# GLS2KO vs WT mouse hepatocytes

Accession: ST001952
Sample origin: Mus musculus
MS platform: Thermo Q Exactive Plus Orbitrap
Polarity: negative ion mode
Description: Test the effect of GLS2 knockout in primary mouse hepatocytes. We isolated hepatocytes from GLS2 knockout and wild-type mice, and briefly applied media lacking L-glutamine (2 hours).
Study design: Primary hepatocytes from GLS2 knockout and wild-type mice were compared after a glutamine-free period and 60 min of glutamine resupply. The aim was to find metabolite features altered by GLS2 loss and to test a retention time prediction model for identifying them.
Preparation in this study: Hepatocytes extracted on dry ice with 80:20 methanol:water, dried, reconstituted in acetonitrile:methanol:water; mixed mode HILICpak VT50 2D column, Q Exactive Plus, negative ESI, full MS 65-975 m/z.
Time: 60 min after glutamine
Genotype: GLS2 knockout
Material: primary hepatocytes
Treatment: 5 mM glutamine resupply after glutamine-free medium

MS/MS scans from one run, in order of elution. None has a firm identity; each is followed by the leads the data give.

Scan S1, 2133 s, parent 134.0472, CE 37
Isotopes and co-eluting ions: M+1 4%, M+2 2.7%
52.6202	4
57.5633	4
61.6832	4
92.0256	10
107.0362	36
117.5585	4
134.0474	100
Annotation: [M-H]- of C5H5N5: Adenine, Nc1nc[nH]c2ncnc1-2. (p = 0.95).
Structure candidates for C5H5N5 [M-H]-, most likely first: Adenine, Nc1nc[nH]c2ncnc1-2 (0.95) | not listed (0.05)
Peak formulas, by exact mass: 134.0474 = C5H4N5- precursor | 107.0362 = C4H3N4- | 92.0256 = C4H2N3-

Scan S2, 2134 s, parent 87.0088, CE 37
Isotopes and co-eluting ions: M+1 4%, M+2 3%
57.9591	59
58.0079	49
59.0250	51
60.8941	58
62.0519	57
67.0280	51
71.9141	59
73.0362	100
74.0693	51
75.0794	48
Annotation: Tentative composition C3H3O3-. Some main peaks are unassigned, so the spectrum may be mixed.

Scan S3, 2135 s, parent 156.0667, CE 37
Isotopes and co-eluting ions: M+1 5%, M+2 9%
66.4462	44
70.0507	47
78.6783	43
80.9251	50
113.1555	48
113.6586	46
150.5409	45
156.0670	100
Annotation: Ion formula C7H10NO3-; adduct and structure open. Another ion of the same compound would help confirm this. Some main peaks are unassigned, so the spectrum may be mixed.

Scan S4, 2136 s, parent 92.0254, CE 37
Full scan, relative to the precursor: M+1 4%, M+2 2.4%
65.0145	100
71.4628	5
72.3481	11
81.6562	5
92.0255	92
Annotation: Tentative composition C4H2N3-. Possibly formed in the source. (p = 0.89).
Peak formulas, by exact mass: 92.0255 = C4H2N3- precursor | 65.0145 = C3HN2-

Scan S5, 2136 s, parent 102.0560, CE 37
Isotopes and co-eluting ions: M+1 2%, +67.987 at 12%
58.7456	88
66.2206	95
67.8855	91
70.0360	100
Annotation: Ion formula C4H8NO2-; adduct and structure open. A better scan would help confirm this. Some main peaks are unassigned, so the spectrum may be mixed.

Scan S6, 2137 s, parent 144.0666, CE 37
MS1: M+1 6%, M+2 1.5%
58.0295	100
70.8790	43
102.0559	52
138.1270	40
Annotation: [M-H]- of C6H11NO3; a weak lead is 4-acetamidobutanoate, CC(=O)NCCCC(=O)O or something close to it. (p = 0.52).
Structure candidates for C6H11NO3 [M-H]-, most likely first: 4-acetamidobutanoate, CC(=O)NCCCC(=O)O (0.48) | 2-acetamidobutanoic acid, CCC(NC(C)=O)C(=O)O (0.09) | not listed (0.43)
Peak formulas, by exact mass: 102.0559 = C4H8NO2- | 58.0295 = C2H4NO-

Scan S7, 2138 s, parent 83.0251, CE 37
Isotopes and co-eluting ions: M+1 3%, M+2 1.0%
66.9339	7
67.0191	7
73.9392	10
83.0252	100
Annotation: Ion formula C3H3N2O-; adduct and structure open.

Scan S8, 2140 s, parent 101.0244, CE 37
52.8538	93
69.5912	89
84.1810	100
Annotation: Tentative composition C4H5O3-. Another ion of the same compound would help confirm this. The spectrum may be mixed.

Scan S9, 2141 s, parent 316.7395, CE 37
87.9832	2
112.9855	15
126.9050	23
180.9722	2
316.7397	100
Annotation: Reads as inorganic or metal-containing ion. A better scan would help confirm this. (p = 0.78)

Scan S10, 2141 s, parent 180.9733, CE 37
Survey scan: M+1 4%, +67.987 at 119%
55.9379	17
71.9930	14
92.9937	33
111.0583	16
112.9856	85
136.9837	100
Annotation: Reads as inorganic or metal-containing ion. (p = 0.80)

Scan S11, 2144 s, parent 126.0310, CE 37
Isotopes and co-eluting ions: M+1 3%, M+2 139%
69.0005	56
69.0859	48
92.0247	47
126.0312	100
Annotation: Tentative composition C4H4N3O2-.

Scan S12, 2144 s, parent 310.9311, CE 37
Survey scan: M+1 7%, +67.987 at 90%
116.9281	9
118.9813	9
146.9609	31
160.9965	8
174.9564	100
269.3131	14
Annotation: Reads as inorganic or metal-containing ion. (p = 0.80)

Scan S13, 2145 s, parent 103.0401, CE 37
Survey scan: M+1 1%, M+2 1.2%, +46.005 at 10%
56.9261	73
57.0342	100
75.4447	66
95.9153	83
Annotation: Ion formula C4H7O3-; adduct and structure open. Some main peaks are unassigned, so the spectrum may be mixed.

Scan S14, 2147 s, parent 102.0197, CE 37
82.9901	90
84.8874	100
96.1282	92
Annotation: Tentative composition C3H4NO3-. Some main peaks are unassigned, so the spectrum may be mixed. The spectrum may be mixed.

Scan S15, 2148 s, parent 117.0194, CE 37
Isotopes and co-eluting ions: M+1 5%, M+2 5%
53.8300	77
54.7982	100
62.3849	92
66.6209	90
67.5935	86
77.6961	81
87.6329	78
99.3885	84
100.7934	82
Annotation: Ion formula C4H5O4-; adduct and structure open. A better scan would help confirm this. Some main peaks are unassigned, so the spectrum may be mixed.

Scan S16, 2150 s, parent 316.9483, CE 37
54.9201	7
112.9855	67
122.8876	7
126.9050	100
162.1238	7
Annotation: Reads as inorganic or metal-containing ion. (p = 0.65) The spectrum may be mixed.

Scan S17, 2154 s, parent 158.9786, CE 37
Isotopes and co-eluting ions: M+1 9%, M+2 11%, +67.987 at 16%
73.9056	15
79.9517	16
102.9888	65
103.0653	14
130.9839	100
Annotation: Reads as inorganic or metal-containing ion. (p = 0.65)

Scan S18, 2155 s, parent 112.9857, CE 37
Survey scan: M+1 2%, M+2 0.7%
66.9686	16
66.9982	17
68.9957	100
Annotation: Tentatively Trifluoroacetic acid, O=C(O)C(F)(F)F (C2HF3O2, [M-H]-). Class: Carboxylic acids and derivatives. (p = 0.60).
Structure candidates for C2HF3O2 [M-H]-, most likely first: Trifluoroacetic acid, O=C(O)C(F)(F)F (0.60) | 2,2-difluoro-2-hydroxyacetyl fluoride, O=C(F)C(O)(F)F (0.09) | not listed (0.31)
Peak formulas, by exact mass: 68.9957 = CF3-

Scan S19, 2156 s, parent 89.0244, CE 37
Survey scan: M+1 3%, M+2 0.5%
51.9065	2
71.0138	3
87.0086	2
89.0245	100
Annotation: [M-H]- of C3H6O3, probably Lactic acid, CC(O)C(=O)O.
